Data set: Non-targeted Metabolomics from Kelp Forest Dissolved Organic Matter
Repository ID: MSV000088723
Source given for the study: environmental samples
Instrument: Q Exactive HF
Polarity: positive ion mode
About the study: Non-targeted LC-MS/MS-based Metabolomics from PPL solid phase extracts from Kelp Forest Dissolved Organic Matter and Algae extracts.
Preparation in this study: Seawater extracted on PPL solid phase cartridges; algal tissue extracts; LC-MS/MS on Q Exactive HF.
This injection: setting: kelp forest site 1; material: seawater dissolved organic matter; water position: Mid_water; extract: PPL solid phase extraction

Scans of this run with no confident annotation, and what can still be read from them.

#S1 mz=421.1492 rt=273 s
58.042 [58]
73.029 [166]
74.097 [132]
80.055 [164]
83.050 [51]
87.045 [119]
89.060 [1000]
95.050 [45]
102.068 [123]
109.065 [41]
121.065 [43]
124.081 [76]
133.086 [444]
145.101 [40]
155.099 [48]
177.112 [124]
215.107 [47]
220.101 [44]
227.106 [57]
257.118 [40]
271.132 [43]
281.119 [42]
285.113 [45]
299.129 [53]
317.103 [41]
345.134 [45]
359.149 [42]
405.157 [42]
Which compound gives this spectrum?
Likely formula C21H24O9 ([M+H]+, ion C21H25O9+). Confidence 0.76.
Assigned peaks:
359.149 = C20H23O6+ loss of CH2O3
345.134 = C19H21O6+ loss of C2H4O3
317.103 = C17H17O6+
299.129 = C18H19O4+
285.113 = C17H17O4+
257.118 = C16H17O3+
215.107 = C14H15O2+
177.112 = C8H17O4+
145.101 = C11H13+
133.086 = C6H13O3+
121.065 = C8H9O+
109.065 = C7H9O+
95.050 = C6H7O+
89.060 = C4H9O2+
87.045 = C4H7O2+
83.050 = C5H7O+
73.029 = C3H5O2+

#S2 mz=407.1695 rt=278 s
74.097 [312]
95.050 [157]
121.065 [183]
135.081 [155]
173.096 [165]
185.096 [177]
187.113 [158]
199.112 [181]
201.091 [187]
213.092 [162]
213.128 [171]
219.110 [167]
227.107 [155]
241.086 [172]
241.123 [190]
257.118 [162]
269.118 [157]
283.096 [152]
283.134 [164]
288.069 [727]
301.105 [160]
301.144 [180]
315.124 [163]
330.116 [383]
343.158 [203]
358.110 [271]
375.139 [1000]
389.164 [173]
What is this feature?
Ion formula probably C21H27O8+. This spectrum alone may not be enough to confirm it. Confidence 0.56.
Assigned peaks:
315.124 = C18H19O5+ loss of C3H8O3
301.144 = C18H21O4+
283.134 = C18H19O3+
269.118 = C17H17O3+
257.118 = C16H17O3+
241.123 = C16H17O2+
241.086 = C15H13O3+
227.107 = C15H15O2+
213.128 = C15H17O+
213.092 = C14H13O2+
201.091 = C13H13O2+
199.112 = C14H15O+
187.113 = C13H15O+
185.096 = C13H13O+
173.096 = C12H13O+
135.081 = C9H11O+
121.065 = C8H9O+
95.050 = C6H7O+

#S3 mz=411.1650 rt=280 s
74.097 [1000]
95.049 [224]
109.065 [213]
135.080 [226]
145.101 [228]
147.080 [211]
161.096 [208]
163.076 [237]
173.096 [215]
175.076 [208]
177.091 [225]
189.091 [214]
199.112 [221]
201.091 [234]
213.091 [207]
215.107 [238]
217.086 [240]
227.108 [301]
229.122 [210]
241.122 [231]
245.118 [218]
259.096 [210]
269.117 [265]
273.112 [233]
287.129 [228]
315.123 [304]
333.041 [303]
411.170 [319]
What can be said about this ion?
Ion formula probably C20H27O9+. Confidence 0.78.
Assigned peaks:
411.170 = C20H27O9+ (precursor)
315.123 = C18H19O5+ loss of C2H8O4
287.129 = C17H19O4+
273.112 = C16H17O4+
259.096 = C15H15O4+
245.118 = C15H17O3+
241.122 = C16H17O2+
229.122 = C15H17O2+
227.108 = C15H15O2+
217.086 = C13H13O3+
215.107 = C14H15O2+
213.091 = C14H13O2+
201.091 = C13H13O2+
199.112 = C14H15O+
189.091 = C12H13O2+
177.091 = C11H13O2+
175.076 = C11H11O2+
173.096 = C12H13O+
163.076 = C10H11O2+
161.096 = C11H13O+
147.080 = C10H11O+
145.101 = C11H13+
135.080 = C9H11O+
109.065 = C7H9O+
95.049 = C6H7O+

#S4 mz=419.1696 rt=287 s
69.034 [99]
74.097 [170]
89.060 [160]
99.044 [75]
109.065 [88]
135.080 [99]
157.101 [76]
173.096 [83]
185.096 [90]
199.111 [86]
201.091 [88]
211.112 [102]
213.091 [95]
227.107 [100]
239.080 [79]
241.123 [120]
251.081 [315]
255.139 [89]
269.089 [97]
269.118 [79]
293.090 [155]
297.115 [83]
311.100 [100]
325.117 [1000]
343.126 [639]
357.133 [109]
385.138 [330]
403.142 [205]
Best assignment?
Ion formula probably C22H27O8+. This scan alone may not settle the call. Much of the strong signal is not assigned to this ion.

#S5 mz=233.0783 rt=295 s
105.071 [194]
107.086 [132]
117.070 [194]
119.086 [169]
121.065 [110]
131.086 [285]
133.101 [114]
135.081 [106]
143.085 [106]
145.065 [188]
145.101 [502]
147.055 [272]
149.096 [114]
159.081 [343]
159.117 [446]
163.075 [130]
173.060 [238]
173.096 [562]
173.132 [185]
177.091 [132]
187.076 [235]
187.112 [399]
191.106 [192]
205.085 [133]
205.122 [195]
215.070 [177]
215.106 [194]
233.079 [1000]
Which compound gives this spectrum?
Likely formula C11H14O4 ([M+Na]+, ion C11H14NaO4+). Confidence 0.80.
Assigned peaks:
233.079 = C11H14NaO4+ (precursor)
173.060 = C11H9O2+ loss of H5NaO2
163.075 = C10H11O2+ loss of CH3NaO2
159.081 = C11H11O+ loss of H3NaO3
149.096 = C10H13O+ loss of CHNaO3
145.065 = C10H9O+ loss of CH5NaO3
135.081 = C9H11O+ loss of C2H3NaO3
131.086 = C10H11+
121.065 = C8H9O+
119.086 = C9H11+
117.070 = C9H9+
107.086 = C8H11+
105.071 = C8H9+

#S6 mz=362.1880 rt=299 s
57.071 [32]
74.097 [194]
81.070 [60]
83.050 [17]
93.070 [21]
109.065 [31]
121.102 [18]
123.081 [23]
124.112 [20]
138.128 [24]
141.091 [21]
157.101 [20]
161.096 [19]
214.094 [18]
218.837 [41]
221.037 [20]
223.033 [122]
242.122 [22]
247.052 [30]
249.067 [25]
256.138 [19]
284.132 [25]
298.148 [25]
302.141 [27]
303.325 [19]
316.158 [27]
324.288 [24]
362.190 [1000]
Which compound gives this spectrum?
By mass alone: 161.096 C11H13O+, 141.091 C8H13O2+, 138.128 C9H16N+, 124.112 C8H14N+, 123.081 C8H11O+, 121.102 C9H13+, 109.065 C7H9O+, 93.070 C7H9+, 83.050 C5H7O+, 81.070 C6H9+, 74.097 C4H12N+.

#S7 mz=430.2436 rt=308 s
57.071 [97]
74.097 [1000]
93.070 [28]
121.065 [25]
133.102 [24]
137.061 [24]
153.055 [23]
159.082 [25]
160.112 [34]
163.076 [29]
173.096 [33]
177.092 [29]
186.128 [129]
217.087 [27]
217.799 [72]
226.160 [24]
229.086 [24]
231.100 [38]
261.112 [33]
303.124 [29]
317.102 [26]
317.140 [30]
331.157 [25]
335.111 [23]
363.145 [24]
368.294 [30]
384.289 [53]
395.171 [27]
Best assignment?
Ranked ion formulas (unconfirmed): C21H36NO8+, score 0.57. If C21H36NO8+: fragments: 186.128 C13H16N+, 57.071 C4H9+.

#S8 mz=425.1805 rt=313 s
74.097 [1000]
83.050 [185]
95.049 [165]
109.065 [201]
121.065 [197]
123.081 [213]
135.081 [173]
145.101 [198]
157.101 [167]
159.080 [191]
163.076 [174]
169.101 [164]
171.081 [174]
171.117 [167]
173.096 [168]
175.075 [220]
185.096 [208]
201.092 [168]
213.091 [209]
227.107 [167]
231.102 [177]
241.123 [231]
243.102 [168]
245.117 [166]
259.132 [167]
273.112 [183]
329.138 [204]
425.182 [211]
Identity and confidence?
Ion formula probably C21H29O9+. Confidence 0.59.
Candidates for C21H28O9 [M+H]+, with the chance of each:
neosolaniol, CC(=O)OCC12CC(OC(C)=O)C(C)=CC1OC1C(O)C(OC(C)=O)C2(C)C12CO2 21%
CC(=O)OCC12CC(O)C(C)=CC1OC1C(OC(C)=O)C(OC(C)=O)C2(C)C12CO2 9%
not listed 70%
Assigned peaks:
425.182 = C21H29O9+ (precursor)
245.117 = C15H17O3+
243.102 = C15H15O3+
241.123 = C16H17O2+
231.102 = C14H15O3+
227.107 = C15H15O2+
213.091 = C14H13O2+
201.092 = C13H13O2+
185.096 = C13H13O+
175.075 = C11H11O2+
173.096 = C12H13O+
171.117 = C13H15+
171.081 = C12H11O+
169.101 = C13H13+
163.076 = C10H11O2+
159.080 = C11H11O+
157.101 = C12H13+
145.101 = C11H13+
135.081 = C9H11O+
123.081 = C8H11O+
121.065 = C8H9O+
109.065 = C7H9O+
95.049 = C6H7O+
83.050 = C5H7O+

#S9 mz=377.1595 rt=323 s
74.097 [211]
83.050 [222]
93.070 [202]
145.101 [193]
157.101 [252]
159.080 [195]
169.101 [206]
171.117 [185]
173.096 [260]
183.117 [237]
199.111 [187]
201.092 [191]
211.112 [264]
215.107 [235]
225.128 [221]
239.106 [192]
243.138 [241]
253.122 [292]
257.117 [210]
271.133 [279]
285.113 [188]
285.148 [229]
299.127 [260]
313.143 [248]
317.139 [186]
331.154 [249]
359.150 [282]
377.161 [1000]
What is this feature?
Likely formula C20H24O7 ([M+H]+, ion C20H25O7+). Confidence 0.71.
Assigned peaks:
377.161 = C20H25O7+ (precursor)
359.150 = C20H23O6+ loss of H2O
331.154 = C19H23O5+ loss of CH2O2
317.139 = C18H21O5+ loss of C2H4O2
285.148 = C18H21O3+ loss of C2H4O4
285.113 = C17H17O4+ loss of C3H8O3
257.117 = C16H17O3+
243.138 = C16H19O2+
225.128 = C16H17O+
215.107 = C14H15O2+
211.112 = C15H15O+
201.092 = C13H13O2+
183.117 = C14H15+
173.096 = C12H13O+
171.117 = C13H15+
169.101 = C13H13+
159.080 = C11H11O+
157.101 = C12H13+
145.101 = C11H13+
93.070 = C7H9+
83.050 = C5H7O+

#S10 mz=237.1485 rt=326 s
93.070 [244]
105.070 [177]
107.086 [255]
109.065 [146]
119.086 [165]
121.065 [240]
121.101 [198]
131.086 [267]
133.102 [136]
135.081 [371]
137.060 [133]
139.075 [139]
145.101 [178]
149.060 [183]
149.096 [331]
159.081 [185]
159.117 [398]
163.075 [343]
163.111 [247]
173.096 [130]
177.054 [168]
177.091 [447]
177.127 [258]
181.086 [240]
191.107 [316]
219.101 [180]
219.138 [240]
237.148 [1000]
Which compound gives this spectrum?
Likely formula C14H20O3 ([M+H]+, ion C14H21O3+). Confidence 0.87.
Assigned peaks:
237.148 = C14H21O3+ (precursor)
219.138 = C14H19O2+ loss of H2O
191.107 = C12H15O2+ loss of C2H6O
181.086 = C10H13O3+ loss of C4H8
177.127 = C12H17O+ loss of C2H4O2
177.091 = C11H13O2+ loss of C3H8O
173.096 = C12H13O+ loss of C2H8O2
163.111 = C11H15O+ loss of C3H6O2
163.075 = C10H11O2+ loss of C4H10O
159.117 = C12H15+ loss of C2H6O3
159.081 = C11H11O+ loss of C3H10O2
149.096 = C10H13O+ loss of C4H8O2
149.060 = C9H9O2+ loss of C5H12O
145.101 = C11H13+ loss of C3H8O3
139.075 = C8H11O2+ loss of C6H10O
137.060 = C8H9O2+
135.081 = C9H11O+
133.102 = C10H13+
131.086 = C10H11+
121.101 = C9H13+
121.065 = C8H9O+
119.086 = C9H11+
109.065 = C7H9O+
107.086 = C8H11+
105.070 = C8H9+
93.070 = C7H9+

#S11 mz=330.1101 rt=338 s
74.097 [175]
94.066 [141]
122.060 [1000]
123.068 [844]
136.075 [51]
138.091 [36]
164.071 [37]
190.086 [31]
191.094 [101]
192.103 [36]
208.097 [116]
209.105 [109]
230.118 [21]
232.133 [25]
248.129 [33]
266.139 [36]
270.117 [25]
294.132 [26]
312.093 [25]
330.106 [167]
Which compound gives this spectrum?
Ranked ion formulas (unconfirmed): C14H21NO6P+, score 0.74. If C14H21NO6P+: peaks explained: 208.097 C11H14NO3+, 136.075 C8H10NO+, 122.060 C7H8NO+, 94.066 C6H8N+, 74.097 C4H12N+.

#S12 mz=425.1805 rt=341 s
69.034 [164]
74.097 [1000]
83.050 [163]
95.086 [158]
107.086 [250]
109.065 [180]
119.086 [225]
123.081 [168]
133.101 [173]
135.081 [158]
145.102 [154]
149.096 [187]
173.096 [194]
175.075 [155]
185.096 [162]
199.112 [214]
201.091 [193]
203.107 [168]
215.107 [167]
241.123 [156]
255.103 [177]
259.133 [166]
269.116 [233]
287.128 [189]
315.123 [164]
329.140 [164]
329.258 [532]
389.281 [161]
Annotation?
Ion formula probably C21H29O9+. Confidence 0.57.
Assigned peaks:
329.140 = C19H21O5+ loss of C2H8O4
315.123 = C18H19O5+
287.128 = C17H19O4+
259.133 = C16H19O3+
241.123 = C16H17O2+
215.107 = C14H15O2+
203.107 = C13H15O2+
201.091 = C13H13O2+
199.112 = C14H15O+
185.096 = C13H13O+
175.075 = C11H11O2+
173.096 = C12H13O+
149.096 = C10H13O+
145.102 = C11H13+
135.081 = C9H11O+
133.101 = C10H13+
123.081 = C8H11O+
119.086 = C9H11+
109.065 = C7H9O+
107.086 = C8H11+
95.086 = C7H11+
83.050 = C5H7O+
69.034 = C4H5O+

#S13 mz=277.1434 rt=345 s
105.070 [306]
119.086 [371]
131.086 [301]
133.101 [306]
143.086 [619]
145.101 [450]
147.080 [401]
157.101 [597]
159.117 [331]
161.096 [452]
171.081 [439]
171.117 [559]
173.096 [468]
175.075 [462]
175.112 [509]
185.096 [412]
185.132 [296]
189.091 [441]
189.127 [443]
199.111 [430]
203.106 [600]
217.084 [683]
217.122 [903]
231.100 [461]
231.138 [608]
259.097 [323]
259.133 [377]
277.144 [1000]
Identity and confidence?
Composition C16H21O4+; not identified further. Confidence 1.00.
Assigned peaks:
277.144 = C16H21O4+ (precursor)
259.133 = C16H19O3+ loss of H2O
231.138 = C15H19O2+ loss of CH2O2
203.106 = C13H15O2+ loss of C3H6O2
199.111 = C14H15O+ loss of C2H6O3
189.091 = C12H13O2+ loss of C4H8O2
185.132 = C14H17+ loss of C2H4O4
185.096 = C13H13O+ loss of C3H8O3
175.112 = C12H15O+
175.075 = C11H11O2+
173.096 = C12H13O+
171.117 = C13H15+
171.081 = C12H11O+
161.096 = C11H13O+
159.117 = C12H15+
157.101 = C12H13+
147.080 = C10H11O+
145.101 = C11H13+
143.086 = C11H11+
133.101 = C10H13+
131.086 = C10H11+
119.086 = C9H11+
105.070 = C8H9+

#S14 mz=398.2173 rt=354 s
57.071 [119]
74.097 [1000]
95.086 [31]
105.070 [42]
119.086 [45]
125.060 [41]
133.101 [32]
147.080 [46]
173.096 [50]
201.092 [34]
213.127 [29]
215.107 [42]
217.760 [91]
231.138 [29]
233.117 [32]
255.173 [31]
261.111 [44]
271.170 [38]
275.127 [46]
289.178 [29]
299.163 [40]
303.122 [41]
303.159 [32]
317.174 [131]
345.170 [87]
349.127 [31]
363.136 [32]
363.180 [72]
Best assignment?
Ion formula probably C20H32NO7+. Confidence 0.65.
Assigned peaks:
345.170 = C20H25O5+ loss of 2 H2O + NH3
215.107 = C14H15O2+
173.096 = C12H13O+
147.080 = C10H11O+
125.060 = C7H9O2+
119.086 = C9H11+
105.070 = C8H9+
57.071 = C4H9+

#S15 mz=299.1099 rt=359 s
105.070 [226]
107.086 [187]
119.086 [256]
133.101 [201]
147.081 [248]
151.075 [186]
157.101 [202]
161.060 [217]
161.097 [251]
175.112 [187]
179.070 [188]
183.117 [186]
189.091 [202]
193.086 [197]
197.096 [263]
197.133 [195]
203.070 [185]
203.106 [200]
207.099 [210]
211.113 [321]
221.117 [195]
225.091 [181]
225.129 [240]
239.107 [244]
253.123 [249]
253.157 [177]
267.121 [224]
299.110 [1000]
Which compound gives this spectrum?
Ion formula probably C12H20NaO7+. This ion alone may not settle the call. Confidence 0.83.
Assigned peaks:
299.110 = C12H20NaO7+ (precursor)
203.070 = C12H11O3+ loss of H9NaO4
193.086 = C11H13O3+
179.070 = C10H11O3+
161.097 = C11H13O+
161.060 = C10H9O2+
157.101 = C12H13+
151.075 = C9H11O2+
147.081 = C10H11O+
133.101 = C10H13+
119.086 = C9H11+
107.086 = C8H11+
105.070 = C8H9+
